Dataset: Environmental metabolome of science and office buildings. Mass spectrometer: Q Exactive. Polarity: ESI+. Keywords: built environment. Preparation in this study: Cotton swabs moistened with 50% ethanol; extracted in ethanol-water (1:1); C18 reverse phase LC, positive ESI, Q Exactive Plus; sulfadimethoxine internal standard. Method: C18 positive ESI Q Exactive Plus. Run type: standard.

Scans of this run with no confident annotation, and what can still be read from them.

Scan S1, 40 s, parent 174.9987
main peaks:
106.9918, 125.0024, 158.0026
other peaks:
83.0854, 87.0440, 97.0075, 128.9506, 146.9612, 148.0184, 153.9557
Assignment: Unassigned.

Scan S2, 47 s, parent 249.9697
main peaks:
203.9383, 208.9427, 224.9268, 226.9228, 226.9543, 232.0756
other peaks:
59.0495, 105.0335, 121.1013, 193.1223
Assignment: Reads as inorganic or metal-containing ion.

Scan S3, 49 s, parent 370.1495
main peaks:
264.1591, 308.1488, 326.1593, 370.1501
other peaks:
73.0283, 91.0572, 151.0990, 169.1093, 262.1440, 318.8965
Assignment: Precursor loses CO2 to 326.1593. Ranked ion formulas (unconfirmed): C17H24NO8+ (score 0.85, explains 68%). Assuming C17H24NO8+: assigned ions: 326.1593 C16H24NO6+, 308.1488 C16H22NO5+, 264.1591 C15H22NO3+, 262.1440 C15H20NO3+, 73.0283 C3H5O2+.

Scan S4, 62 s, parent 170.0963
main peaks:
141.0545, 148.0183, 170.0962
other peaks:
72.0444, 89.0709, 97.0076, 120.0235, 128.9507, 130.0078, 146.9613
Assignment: Ion formula probably C12H12N+. The call may need more than this one scan. Much of the strong signal is not assigned to this ion.

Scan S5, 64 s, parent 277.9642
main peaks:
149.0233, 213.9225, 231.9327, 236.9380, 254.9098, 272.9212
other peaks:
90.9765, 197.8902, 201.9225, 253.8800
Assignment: Reads as inorganic or metal-containing ion.

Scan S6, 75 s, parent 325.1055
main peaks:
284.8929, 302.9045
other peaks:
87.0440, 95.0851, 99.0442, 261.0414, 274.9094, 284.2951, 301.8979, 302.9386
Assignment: Ion formula probably C17H18NaO5+. This ion alone may not settle the call. Much of the strong signal is not assigned to this ion.

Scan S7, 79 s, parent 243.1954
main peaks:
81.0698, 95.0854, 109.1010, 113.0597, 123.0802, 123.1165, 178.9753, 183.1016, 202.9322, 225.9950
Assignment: Likely formula C14H26O3 ([M+H]+, ion C14H27O3+).
Peak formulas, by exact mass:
  m/z 123.1165 C9H15+
  m/z 123.0802 C8H11O+
  m/z 113.0597 C6H9O2+
  m/z 109.1010 C8H13+
  m/z 95.0854 C7H11+
  m/z 81.0698 C6H9+

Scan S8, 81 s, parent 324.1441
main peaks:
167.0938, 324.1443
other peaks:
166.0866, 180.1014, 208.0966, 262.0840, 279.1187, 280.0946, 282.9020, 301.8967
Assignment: Ion formula probably C16H22NO6+.
Peak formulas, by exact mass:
  m/z 324.1443 C16H22NO6+ precursor
  m/z 280.0946 C14H16O6+•
  m/z 262.0840 C14H14O5+•
  m/z 208.0966 C11H14NO3+
  m/z 180.1014 C10H14NO2+
  m/z 167.0938 C9H13NO2+•
  m/z 166.0866 C9H12NO2+

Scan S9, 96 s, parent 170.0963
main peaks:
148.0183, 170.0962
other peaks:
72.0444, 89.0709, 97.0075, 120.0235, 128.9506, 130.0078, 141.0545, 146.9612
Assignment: Ion formula probably C12H12N+. A better scan would help confirm this. Much of the strong signal is not assigned to this ion.

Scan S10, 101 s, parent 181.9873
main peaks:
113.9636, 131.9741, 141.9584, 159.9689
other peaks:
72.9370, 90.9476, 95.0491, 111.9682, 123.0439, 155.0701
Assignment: Reads as inorganic or metal-containing ion.

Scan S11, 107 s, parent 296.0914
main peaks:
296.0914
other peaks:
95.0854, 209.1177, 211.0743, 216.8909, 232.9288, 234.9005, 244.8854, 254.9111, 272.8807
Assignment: Low-mass fragments fit 95.0854 C7H11+.

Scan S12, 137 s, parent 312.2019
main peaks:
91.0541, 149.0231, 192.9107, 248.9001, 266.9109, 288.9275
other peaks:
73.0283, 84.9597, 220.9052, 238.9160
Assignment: Ion formula probably C13H30NO7+. A better scan would help confirm this. Much of the strong signal is not assigned to this ion.

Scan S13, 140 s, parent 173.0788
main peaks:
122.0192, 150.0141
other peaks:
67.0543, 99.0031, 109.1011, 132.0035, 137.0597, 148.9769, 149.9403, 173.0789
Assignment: Ion formula probably C6H14NaO4+. The call may need more than this one scan. Much of the strong signal is not assigned to this ion.

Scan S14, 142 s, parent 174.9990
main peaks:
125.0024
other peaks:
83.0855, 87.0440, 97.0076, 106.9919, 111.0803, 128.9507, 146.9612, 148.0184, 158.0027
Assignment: Unknown.

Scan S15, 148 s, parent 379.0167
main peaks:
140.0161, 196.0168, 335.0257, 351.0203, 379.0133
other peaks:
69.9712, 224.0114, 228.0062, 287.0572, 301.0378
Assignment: Precursor loses CO2 to 335.0257.
